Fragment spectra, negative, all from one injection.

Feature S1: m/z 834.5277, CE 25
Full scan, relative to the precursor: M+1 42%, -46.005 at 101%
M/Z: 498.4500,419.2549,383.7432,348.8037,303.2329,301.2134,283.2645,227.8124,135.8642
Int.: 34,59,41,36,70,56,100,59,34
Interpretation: Best ion formula, uncertain: C46H77NO10P-. A better scan would help confirm this. It comes off at 19.0 min.

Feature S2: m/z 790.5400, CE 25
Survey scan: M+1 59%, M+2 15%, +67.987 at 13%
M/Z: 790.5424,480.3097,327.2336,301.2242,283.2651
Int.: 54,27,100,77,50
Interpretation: Likely formula C45H78NO8P ([M-H]-, ion C45H77NO8P-). It comes off at 19.1 min.

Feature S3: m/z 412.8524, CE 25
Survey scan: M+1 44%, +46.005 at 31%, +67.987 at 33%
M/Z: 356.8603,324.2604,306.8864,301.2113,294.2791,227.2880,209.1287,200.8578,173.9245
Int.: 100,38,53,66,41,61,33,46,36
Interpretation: Reads as inorganic or metal-containing ion. A better scan would help confirm this. Confidence 0.78. It comes off at 19.0 min.

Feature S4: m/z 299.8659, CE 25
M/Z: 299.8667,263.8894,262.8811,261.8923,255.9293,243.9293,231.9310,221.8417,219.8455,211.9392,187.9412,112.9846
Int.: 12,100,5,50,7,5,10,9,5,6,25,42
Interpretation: Reads as inorganic or metal-containing ion. Confidence 0.80. It comes off at 19.0 min.

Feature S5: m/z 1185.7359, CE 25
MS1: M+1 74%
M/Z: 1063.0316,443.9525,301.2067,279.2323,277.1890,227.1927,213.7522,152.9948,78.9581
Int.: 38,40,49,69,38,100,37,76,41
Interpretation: Likely formula C63H112O16P2 ([M-H]-, ion C63H111O16P2-). Likely class: Glycerophospholipids. Confidence 0.72. It comes off at 19.1 min.
Peaks: m/z 78.9581 O3P-; m/z 152.9948 C3H6O5P-; m/z 279.2323 C18H31O2-; m/z 301.2067 C13H35O3P2-
Structure candidates for C63H112O16P2 [M-H]-, most likely first: 0.43 CCCCCC=CCC=CCCCCCCCC(=O)OCC(O)COP(=O)(O)OCC(O)COP(=O)(O)OCC(COC(=O)CCCCCCCC=CCC=CCCCCC)OC(=O)CCCCCCCC=CCC=CCCCCC; 0.04 1,2,2'-trilinoleoyl-,1'-monolysocardiolipin, CCCCCC=CCC=CCCCCCCCC(=O)OCC(COP(=O)(O)OCC(O)COP(=O)(O)OCC(CO)OC(=O)CCCCCCCC=CCC=CCCCCC)OC(=O)CCCCCCCC=CCC=CCCCCC; 0.53 none of these

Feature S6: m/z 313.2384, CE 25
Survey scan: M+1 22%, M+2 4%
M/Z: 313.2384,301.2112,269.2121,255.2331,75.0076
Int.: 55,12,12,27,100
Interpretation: Likely formula C18H34O4 ([M-H]-, ion C18H33O4-). It comes off at 19.1 min.

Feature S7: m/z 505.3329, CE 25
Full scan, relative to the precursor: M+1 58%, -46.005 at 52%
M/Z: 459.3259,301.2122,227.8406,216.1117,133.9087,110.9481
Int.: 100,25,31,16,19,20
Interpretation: Best ion formula, uncertain: C33H45O4-. A better scan would help confirm this. Some main peaks are unassigned, so the spectrum may be mixed. It comes off at 19.0 min.

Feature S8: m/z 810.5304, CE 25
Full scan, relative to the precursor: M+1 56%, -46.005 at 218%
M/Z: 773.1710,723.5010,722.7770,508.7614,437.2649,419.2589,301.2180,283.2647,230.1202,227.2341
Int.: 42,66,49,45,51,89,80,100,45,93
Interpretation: Composition C44H77NO10P-; not identified further. It comes off at 19.1 min.

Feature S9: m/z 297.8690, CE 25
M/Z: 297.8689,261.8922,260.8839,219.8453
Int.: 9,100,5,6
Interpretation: Reads as inorganic or metal-containing ion. Confidence 0.80. It comes off at 19.1 min.

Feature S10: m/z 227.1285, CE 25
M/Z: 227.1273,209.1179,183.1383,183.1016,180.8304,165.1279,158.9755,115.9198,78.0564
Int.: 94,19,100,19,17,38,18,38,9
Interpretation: A weak lead: FA 12:2;O2, C12H20O4, [M-H]-. Confidence 0.54. The spectrum may be mixed. It comes off at 19.1 min.
Peaks: m/z 165.1279 C11H17O- (CH2O3 lost); m/z 183.1016 C10H15O3- (C2H4O lost); m/z 183.1383 C11H19O2- (CO2 lost); m/z 209.1179 C12H17O3- (H2O lost); m/z 227.1273 C12H19O4- precursor

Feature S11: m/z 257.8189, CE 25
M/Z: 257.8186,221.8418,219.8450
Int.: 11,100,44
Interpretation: Reads as inorganic or metal-containing ion. Confidence 0.80. It comes off at 19.0 min.

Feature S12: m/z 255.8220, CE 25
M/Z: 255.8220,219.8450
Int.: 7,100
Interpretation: Reads as inorganic or metal-containing ion. A better scan would help confirm this. Confidence 0.78. It comes off at 19.0 min.

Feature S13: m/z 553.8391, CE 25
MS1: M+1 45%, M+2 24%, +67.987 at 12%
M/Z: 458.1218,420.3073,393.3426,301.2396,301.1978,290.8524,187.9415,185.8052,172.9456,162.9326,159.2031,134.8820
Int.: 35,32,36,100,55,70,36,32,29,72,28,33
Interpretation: Reads as inorganic or metal-containing ion. A better scan would help confirm this. Confidence 0.78. It comes off at 19.1 min.

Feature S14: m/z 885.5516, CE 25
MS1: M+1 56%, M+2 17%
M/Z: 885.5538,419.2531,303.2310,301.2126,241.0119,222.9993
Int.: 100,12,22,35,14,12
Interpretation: Best ion formula, uncertain: C47H82O13P-. It comes off at 19.0 min.

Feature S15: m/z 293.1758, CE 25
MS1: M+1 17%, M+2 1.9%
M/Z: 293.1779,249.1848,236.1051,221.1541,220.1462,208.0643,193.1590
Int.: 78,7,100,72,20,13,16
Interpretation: Candidate ion formulas, none certain: C17H25O4-, score 0.91. Assuming C17H25O4-: fragments: 249.1848 C16H25O2-, 221.1541 C14H21O2-, 193.1590 C13H21O-. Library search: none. It comes off at 19.0 min.

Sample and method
Organism: Mus musculus
MS platform: Thermo Q Exactive Plus Orbitrap
Treatment: 24 h fasting, no NAC
Method: negative mode, reversed phase C18
Genotype: wild type
Material: liver
This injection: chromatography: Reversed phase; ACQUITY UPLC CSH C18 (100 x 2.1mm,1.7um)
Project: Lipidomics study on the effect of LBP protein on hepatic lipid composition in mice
